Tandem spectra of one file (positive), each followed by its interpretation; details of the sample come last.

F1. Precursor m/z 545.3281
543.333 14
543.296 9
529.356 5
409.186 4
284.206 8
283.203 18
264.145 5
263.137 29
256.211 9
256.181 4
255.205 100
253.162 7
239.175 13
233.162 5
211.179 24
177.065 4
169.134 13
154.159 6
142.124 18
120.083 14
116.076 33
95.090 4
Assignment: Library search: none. No confident formula. Low-mass fragments fit 154.159 C10H20N+, 142.124 C8H16NO+. Retention 4.9 min.

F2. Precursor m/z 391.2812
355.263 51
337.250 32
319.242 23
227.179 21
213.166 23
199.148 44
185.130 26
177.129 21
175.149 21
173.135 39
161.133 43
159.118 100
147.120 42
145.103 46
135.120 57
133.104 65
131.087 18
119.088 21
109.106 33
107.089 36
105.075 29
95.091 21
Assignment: Composition C24H39O4+; not identified further. A better scan would help confirm this. Some main peaks are unassigned, so the spectrum may be mixed. Retention 5.0 min.

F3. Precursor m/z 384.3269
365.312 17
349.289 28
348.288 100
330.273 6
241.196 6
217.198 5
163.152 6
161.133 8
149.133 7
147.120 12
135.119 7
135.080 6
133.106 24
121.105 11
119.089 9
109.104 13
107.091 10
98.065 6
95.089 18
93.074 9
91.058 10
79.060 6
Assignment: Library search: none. No confident formula. Low-mass fragments fit 161.133 C12H17+, 149.133 C11H17+. Retention 5.1 min.

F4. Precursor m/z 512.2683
512.269 100 C26H39N3NaO6+ (precursor)
497.318 5
484.267 5
417.256 7
416.215 9
415.220 44 C21H32N2NaO5+ (loss of C5H7NO)
413.278 7
397.214 8
370.220 7
369.217 26
355.264 5
303.136 5
302.135 30
301.149 5
284.124 5
283.138 8
256.133 9
221.126 8 C10H18N2NaO2+
189.051 7
188.076 5
138.053 4 C5H9NNaO2+
109.102 5 C8H13+
Assignment: Best ion formula, uncertain: C26H39N3NaO6+. A better scan would help confirm this. Retention 5.0 min.

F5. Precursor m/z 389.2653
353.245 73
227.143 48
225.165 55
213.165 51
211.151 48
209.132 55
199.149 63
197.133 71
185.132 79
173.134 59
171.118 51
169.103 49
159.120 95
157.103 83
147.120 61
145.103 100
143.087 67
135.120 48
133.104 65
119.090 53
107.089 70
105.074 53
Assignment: Composition C24H37O4+; not identified further. A better scan would help confirm this. Some main peaks are unassigned, so the spectrum may be mixed. Retention 5.1 min.

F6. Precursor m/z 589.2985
589.296 8
467.236 27
466.231 100 C26H32N3O5+ (loss of C7H9NO)
465.223 45
464.213 45
421.229 16 C29H29N2O+ (loss of C4H12N2O5)
413.277 6
406.199 13
405.205 6
403.194 7 C26H27O4+ (loss of C7H14N4O2)
392.195 12
388.206 7 C24H26N3O2+
348.205 12
346.183 9 C23H24NO2+
344.175 20 C22H22N3O+
343.162 36 C14H23N4O6+
299.137 39
297.129 8 C22H17O+
273.120 7 C10H17N4O5+
263.139 9 C14H19N2O3+
177.056 11 C10H9O3+
120.081 9 C8H10N+
Assignment: Ion C33H41N4O6+, likely [M+H]+ of C33H40N4O6; structure open. Retention 4.9 min.
Chance of each structure for C33H40N4O6 [M+H]+: 39% C=CC1=C(C)C(CC2=NC(=Cc3[nH]c(CC4NC(=O)C(C)=C4CC)c(C)c3CCC(=O)O)C(CCC(=O)O)=C2C)NC1=O; 4% CCC1=C(C)C(C=c2[nH]c(=Cc3[nH]c(CC4NC(=O)C(C)=C4CC)c(C)c3CCC(=O)O)c(CCC(=O)O)c2C)=NC1=O; 57% something else

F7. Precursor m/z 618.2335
558.016 27
540.002 56
536.260 48
522.254 22
520.272 81 C26H43NNaO6S+ (loss of H2O4S)
519.253 22
518.214 18 C20H40NO10S2+ (loss of C6H5Na)
503.264 26
502.250 82
484.253 54
482.235 20
477.982 23
411.254 39
395.250 39
393.965 20
393.233 51 C19H37O6S+
359.225 34
263.144 18
246.109 28 C12H17NNaO3+
244.129 20
180.107 19 C7H18NO2S+
148.007 100 C4H6NO3S+
Assignment: Best ion formula, uncertain: C26H45NNaO10S2+. Likely class: Steroids and steroid derivatives. Retention 5.3 min.

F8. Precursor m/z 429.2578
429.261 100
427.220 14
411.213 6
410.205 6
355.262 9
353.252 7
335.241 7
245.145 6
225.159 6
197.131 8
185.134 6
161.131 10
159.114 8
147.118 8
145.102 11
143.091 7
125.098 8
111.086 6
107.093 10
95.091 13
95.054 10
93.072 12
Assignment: Best ion formula, uncertain: C24H38NaO5+. Retention 5.1 min.

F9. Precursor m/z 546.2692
544.334 8
544.266 11
543.317 8
529.310 8
467.318 31
466.310 100
441.308 14
407.243 22 C23H35O6+ (loss of C3H9NO3S)
305.209 88 C19H29O3+
279.229 9
277.216 20 C18H29O2+
275.191 9
259.177 15
257.139 11 C13H21O5+
253.183 9
163.077 9
159.122 13 C9H19S+
147.044 13 C9H7O2+
140.111 14
124.076 8 C7H10NO+
123.047 41 C4H11O2S+
85.034 26
Assignment: Ion C26H44NO9S+, likely [M+H]+ of C26H43NO9S; structure open. A better scan would help confirm this. Retention 5.2 min.
Chance of each structure for C26H43NO9S [M+H]+: 18% C[N+](C)(C)CC(CC(=O)[O-])OC(=O)CCCCCCCCCCCCc1cc(O)cc(OS(=O)(=O)O)c1 (in silico); 82% something else

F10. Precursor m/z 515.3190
288.180 2
287.176 17 C17H23N2O2+
261.187 3
260.184 14
259.180 100 C16H23N2O+
231.186 3
229.153 5 C11H21N2O3+
147.104 3
146.100 18
116.074 8
112.115 31
Assignment: Ion C28H43N4O5+, likely [M+H]+ of C28H42N4O5; structure open. Retention 5.1 min.

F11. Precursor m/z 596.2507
479.256 17
478.260 15
463.274 30
462.269 100
460.249 18
338.259 22
337.250 60
336.234 17
335.236 36 C24H31O+
319.241 32 C24H31+
303.172 11
227.147 12 C13H23OS+
211.148 16 C16H19+
209.135 13 C13H21S+
208.063 48 C7H14NO4S+
199.150 30 C15H19+
189.135 13
180.102 26 C10H14NO2+
177.054 19 C10H9O3+
159.117 24 C12H15+
126.025 24
105.077 13
Assignment: Best ion formula, uncertain: C26H46NO10S2+. Retention 5.3 min.
Chance of each structure for C26H45NO10S2 [M+H]+: 47% 3-Sulfocholyltaurine, CC(CCC(=O)NCCS(=O)(=O)O)C1CCC2C3C(O)CC4CC(OS(=O)(=O)O)CCC4(C)C3CC(O)C12C; 53% something else

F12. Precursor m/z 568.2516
566.370 4
547.332 3
465.253 7
454.263 3
447.249 4
431.226 5
430.224 29
429.224 100 C23H34NaO6+ (loss of C3H9NO3S)
387.655 3
386.245 3
385.231 5
355.259 5 C22H36NaO2+
345.202 25 C19H30NaO4+
282.114 3
261.120 4
227.098 3
175.123 3
157.097 3
147.117 5 C11H15+
123.042 3
107.015 7
86.103 3
Assignment: Ion C26H43NNaO9S+, likely [M+Na]+ of C26H43NO9S; structure open. Another ion of the same compound would help confirm this. Retention 5.2 min.

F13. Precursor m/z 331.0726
315.051 4
270.048 3
230.048 5
229.050 16
228.048 100 C13H10NOS+ (loss of C3H5NO3)
200.051 6
199.046 2
195.065 3
194.060 13 C13H8NO+ (loss of C3H7NO3S)
184.075 3
183.067 3
182.061 25 C12H8NO+ (loss of C4H7NO3S)
167.072 7
166.066 8 C12H8N+ (loss of C4H7NO4S)
159.025 3
153.056 3
131.092 3
Assignment: Best ion formula, uncertain: C16H15N2O4S+. Retention 4.9 min.

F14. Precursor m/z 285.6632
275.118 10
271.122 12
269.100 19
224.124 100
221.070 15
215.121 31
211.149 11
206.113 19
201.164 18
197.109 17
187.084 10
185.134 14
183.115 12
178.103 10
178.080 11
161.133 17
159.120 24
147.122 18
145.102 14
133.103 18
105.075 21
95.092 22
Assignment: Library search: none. No confident formula. Retention 5.2 min.

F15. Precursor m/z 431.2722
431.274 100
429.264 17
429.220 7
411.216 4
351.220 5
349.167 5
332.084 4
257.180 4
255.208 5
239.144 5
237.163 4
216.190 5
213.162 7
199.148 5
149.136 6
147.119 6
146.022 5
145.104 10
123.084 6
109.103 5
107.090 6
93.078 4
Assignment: Best ion formula, uncertain: C24H40NaO5+. A better scan would help confirm this. Retention 5.1 min.

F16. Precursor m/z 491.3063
474.299 8
473.300 29 C27H41N2O5+ (loss of H2O)
405.240 12
404.231 11
389.208 8 C21H29N2O5+ (loss of C6H14O)
360.215 13 C21H30NO4+ (loss of C6H13NO2)
328.194 9
327.193 25
304.157 10 C17H22NO4+ (loss of C10H21NO2)
262.144 17 C15H20NO3+
256.173 10
255.169 44 C13H23N2O3+
235.151 19
234.149 100 C14H20NO2+
192.138 9 C12H18NO+
183.186 25 C11H23N2+
130.088 26
128.109 12
128.073 25
116.073 27
86.101 18
84.087 10
Assignment: Best ion formula, uncertain: C27H43N2O6+. Retention 5.1 min.

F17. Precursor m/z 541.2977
541.298 4 C29H41N4O6+ (precursor)
538.253 3
447.237 4
427.236 4
426.236 10 C24H32N3O4+ (loss of C5H9NO2)
382.204 3
313.150 6 C13H21N4O5+
281.175 3
280.172 7
279.169 42
263.138 19 C14H19N2O3+
252.176 15
251.175 100 C14H23N2O2+
235.142 10
207.150 9 C12H19N2O+
175.150 3
140.111 10
139.095 3
138.095 44
122.062 4 C7H8NO+
120.084 16
116.074 15
Assignment: Ion C29H41N4O6+, likely [M+H]+ of C29H40N4O6; structure open. Retention 5.1 min.

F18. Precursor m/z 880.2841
557.163 23 C28H29O12+
528.718 7
496.267 8
483.259 10 C25H39O9+
473.326 7
373.263 7
359.243 7 C19H35O6+
357.276 9
355.270 15
345.089 12 C25H13O2+
343.074 7
325.111 8 C12H21O10+
303.088 7 C16H15O6+
263.137 8
244.126 11
201.053 9
180.112 7
178.056 15
177.056 100 C10H9O3+
169.048 15 C8H9O4+
148.052 8
109.033 8
Assignment: Tentatively COc1cc(C=CC(=O)OCC2OC(COC(C)=O)(OC3OC(COC(C)=O)C(OC(C)=O)C(O)C3OC(C)=O)C(OC(=O)C=Cc3ccc(O)c(OC)c3)C2O)ccc1O or a related isomer (C40H46O21, [M+NH4]+). Retention 5.3 min.
Chance of each structure for C40H46O21 [M+NH4]+: 15% COc1cc(C=CC(=O)OCC2OC(COC(C)=O)(OC3OC(COC(C)=O)C(OC(C)=O)C(O)C3OC(C)=O)C(OC(=O)C=Cc3ccc(O)c(OC)c3)C2O)ccc1O; 5% COc1cc(C=CC(=O)OCC2OC(COC(C)=O)(OC3OC(COC(C)=O)C(OC(C)=O)C(OC(C)=O)C3O)C(OC(=O)C=Cc3ccc(O)c(OC)c3)C2O)ccc1O; 5% COc1cc(C=CC(=O)OCC2OC(COC(C)=O)(OC3OC(COC(C)=O)C(O)C(OC(C)=O)C3OC(C)=O)C(OC(=O)C=Cc3ccc(O)c(OC)c3)C2O)ccc1O; 75% something else

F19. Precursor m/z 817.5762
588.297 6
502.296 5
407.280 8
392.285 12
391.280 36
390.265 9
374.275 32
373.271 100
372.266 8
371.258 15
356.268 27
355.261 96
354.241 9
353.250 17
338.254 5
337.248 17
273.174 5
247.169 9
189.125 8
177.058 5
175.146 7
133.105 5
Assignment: Composition C48H81O10+; not identified further. A better scan would help confirm this. Retention 5.2 min.

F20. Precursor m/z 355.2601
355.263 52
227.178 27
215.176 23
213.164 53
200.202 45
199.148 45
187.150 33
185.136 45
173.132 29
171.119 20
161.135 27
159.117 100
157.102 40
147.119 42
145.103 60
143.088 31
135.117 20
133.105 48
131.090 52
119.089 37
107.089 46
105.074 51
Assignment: Composition C24H35O2+; not identified further. Retention 5.0 min.

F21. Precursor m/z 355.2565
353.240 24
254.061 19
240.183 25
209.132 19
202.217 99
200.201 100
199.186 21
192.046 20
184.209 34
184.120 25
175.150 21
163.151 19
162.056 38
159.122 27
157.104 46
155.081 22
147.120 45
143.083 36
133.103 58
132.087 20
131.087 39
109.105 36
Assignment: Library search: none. Formula candidates: C19H35N2O4+ (score 0.13, explains 45%). Retention 4.9 min.

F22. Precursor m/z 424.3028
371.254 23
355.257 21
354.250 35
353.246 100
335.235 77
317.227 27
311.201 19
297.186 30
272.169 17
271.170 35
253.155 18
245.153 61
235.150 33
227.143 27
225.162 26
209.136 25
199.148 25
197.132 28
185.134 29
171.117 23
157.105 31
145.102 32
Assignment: Ion C24H42NO5+, likely [M+NH4]+ of C24H38O5; structure open. Retention 5.1 min.

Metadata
Species: Mus musculus
MS platform: maXis 4G
Extract: methanol-water (7:3)
Time: time point 3
Material: feces
Treatment: glycocholic acid gavage
Study: Bile acids gavage experiment
